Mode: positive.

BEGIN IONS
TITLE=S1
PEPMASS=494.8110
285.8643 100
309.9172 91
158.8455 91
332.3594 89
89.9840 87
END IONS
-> Reads as inorganic or metal-containing ion. Confidence 0.65. Retention 9.5 min. CE 50.

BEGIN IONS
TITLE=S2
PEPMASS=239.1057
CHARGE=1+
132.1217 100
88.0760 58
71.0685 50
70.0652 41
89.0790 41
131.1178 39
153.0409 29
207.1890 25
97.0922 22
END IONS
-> Composition C8H19N2O4S+; not identified further. Retention 9.5 min. CE 50.

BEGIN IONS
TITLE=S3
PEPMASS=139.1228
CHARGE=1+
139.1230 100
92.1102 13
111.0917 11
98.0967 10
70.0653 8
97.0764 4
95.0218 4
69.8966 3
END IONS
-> Composition C8H15N2+; not identified further. Confidence 1.00. Retention 9.5 min. CE 50.
Fragment ions: m/z 139.1230 C8H15N2+ precursor; m/z 111.0917 C6H11N2+ loss of C2H4; m/z 98.0967 C6H12N+ loss of C2H3N; m/z 97.0764 C5H9N2+ loss of C3H6; m/z 70.0653 C4H8N+ loss of C4H7N

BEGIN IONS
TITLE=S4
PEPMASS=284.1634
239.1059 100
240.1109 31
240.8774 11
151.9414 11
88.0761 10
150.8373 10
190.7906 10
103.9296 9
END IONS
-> Mass differences fit C2H7N to 239.1059. Low-mass fragments fit 88.0761 C4H10NO+. Retention 9.5 min. CE 50.

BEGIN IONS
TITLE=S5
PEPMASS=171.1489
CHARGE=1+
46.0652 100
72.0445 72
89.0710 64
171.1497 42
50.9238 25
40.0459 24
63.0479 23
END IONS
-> [M+H]+ of C9H18N2O, probably 3-Cyclohexyl-1,1-dimethylurea, CN(C)C(=O)NC1CCCCC1. Confidence 0.87. Retention 9.5 min. CE 50.
Possible structures for C9H18N2O [M+H]+ (probability): 3-Cyclohexyl-1,1-dimethylurea, CN(C)C(=O)NC1CCCCC1: 0.87; other: 0.13
Fragment ions: m/z 171.1497 C9H19N2O+ precursor; m/z 89.0710 C3H9N2O+ loss of C6H10; m/z 72.0445 C3H6NO+ loss of C6H13N; m/z 46.0652 C2H8N+

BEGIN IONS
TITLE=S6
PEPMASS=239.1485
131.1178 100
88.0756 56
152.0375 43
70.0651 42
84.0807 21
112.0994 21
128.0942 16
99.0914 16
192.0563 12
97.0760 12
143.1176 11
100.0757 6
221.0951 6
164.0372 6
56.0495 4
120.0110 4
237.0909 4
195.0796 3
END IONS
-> Low-mass fragments fit 143.1176 C7H15N2O+, 131.1178 C6H15N2O+, 100.0757 C5H10NO+, 99.0914 C5H11N2+, 97.0760 C5H9N2+, 88.0756 C4H10NO+, 84.0807 C5H10N+, 70.0651 C4H8N+. The spectrum may be mixed. Retention 9.5 min. CE 50.

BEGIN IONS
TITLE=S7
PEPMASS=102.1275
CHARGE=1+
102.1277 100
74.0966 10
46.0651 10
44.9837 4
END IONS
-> Ion C6H16N+, likely [M+H]+ of C6H15N; structure open. Confidence 0.80. Retention 9.5 min. CE 50.
Possible structures for C6H15N [M+H]+ (probability): Triethylamine, CCN(CC)CC: 0.49; hexylamine, CCCCCCN: 0.06; other: 0.45
Fragment ions: m/z 102.1277 C6H16N+ precursor; m/z 74.0966 C4H12N+ loss of C2H4; m/z 46.0651 C2H8N+ loss of C4H8

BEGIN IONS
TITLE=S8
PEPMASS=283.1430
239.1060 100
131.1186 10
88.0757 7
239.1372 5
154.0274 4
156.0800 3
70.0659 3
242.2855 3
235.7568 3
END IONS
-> Low-mass fragments fit 88.0757 C4H10NO+. Formula candidates: C17H19N2O2+ (47% of fragment height). Retention 9.5 min. CE 50.

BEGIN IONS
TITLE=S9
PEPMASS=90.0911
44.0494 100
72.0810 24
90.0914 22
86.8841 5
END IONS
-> Ion C4H12NO+, likely [M+H]+ of C4H11NO; structure open. Confidence 0.81. The spectrum may be mixed. Retention 9.5 min. CE 50.
Possible structures for C4H11NO [M+H]+ (probability): Dimethylethanolamine, CN(C)CCO: 0.41; 2-(ethylamino)ethanol, CCNCCO: 0.08; other: 0.51
Fragment ions: m/z 90.0914 C4H12NO+ precursor; m/z 72.0810 C4H10N+ loss of H2O; m/z 44.0494 C2H6N+ loss of C2H6O

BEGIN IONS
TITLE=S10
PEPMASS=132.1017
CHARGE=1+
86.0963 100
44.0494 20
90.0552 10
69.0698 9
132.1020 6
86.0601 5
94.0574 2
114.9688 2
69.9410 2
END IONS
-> [M+H]+ of C6H13NO2; probably Leucine, CC(C)CC(N)C(=O)O or a near isomer. Class: Carboxylic acids and derivatives. Confidence 0.81. Retention 9.5 min. CE 50.
Possible structures for C6H13NO2 [M+H]+ (probability): Leucine, CC(C)CC(N)C(=O)O: 0.81; other: 0.19
Fragment ions: m/z 132.1020 C6H14NO2+ precursor; m/z 90.0552 C3H8NO2+ loss of C3H6; m/z 86.0963 C5H12N+ loss of CH2O2; m/z 86.0601 C4H8NO+ loss of C2H6O; m/z 69.0698 C5H9+ loss of CH5NO2; m/z 44.0494 C2H6N+ loss of C4H8O2

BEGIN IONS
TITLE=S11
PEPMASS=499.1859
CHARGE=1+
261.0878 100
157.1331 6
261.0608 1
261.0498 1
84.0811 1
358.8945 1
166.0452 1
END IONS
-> Tentative composition C16H36N4NaO8S2+. Confidence 0.87. Retention 9.5 min. CE 50.
Fragment ions: m/z 157.1331 C8H17N2O+

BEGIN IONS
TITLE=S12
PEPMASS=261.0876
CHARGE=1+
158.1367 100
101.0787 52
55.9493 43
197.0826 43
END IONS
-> Composition C8H18N2NaO4S+; not identified further. This scan alone may not settle the call. Some main peaks are unassigned, so the spectrum may be mixed. Retention 9.5 min. CE 50.

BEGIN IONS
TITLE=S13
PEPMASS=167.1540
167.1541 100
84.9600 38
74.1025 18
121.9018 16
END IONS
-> Tentative composition C10H19N2+. The spectrum may be mixed. Retention 9.5 min. CE 50.

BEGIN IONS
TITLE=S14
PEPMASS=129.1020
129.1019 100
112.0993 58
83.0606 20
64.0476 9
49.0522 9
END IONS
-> Ion C6H13N2O+, likely [M+H]+ of C6H12N2O; structure open. Confidence 0.71. Retention 9.5 min. CE 50.
Possible structures for C6H12N2O [M+H]+ (probability): N-(3,4,5,6-tetrahydro-2H-azepin-7-yl)hydroxylamine, ONC1=NCCCCC1: 0.28; other: 0.72
Fragment ions: m/z 129.1019 C6H13N2O+ precursor; m/z 83.0606 C4H7N2+ loss of C2H6O

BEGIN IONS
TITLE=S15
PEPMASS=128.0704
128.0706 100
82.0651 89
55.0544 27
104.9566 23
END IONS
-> Ion C6H10NO2+, likely [M+H]+ of C6H9NO2; structure open. Confidence 0.79. Retention 9.5 min. CE 50.
Possible structures for C6H9NO2 [M+H]+ (probability): 4-Methylene-proline, C=C1CNC(C(=O)O)C1: 0.22; 2,3,4,5-tetrahydropyridine-2-carboxylic acid, O=C(O)C1CCCC=N1: 0.11; [(2R)-4-methylidenepyrrolidin-2-yl] formate, C=C1CNC(OC=O)C1: 0.04; other: 0.63
Fragment ions: m/z 128.0706 C6H10NO2+ precursor; m/z 82.0651 C5H8N+ loss of CH2O2; m/z 55.0544 C4H7+ loss of C2H3NO2

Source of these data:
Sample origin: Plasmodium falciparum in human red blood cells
Mass spectrometer: Thermo Orbitrap Exploris 240
Run details: health: infected; strain: PfD7-GFP; material: red blood cells; treatment: vehicle (DMSO); time: 8 h; chromatography: HILIC; Atlantis Premier BEH Z-HILIC (100 x 2.1mm, 1.7um)
Project: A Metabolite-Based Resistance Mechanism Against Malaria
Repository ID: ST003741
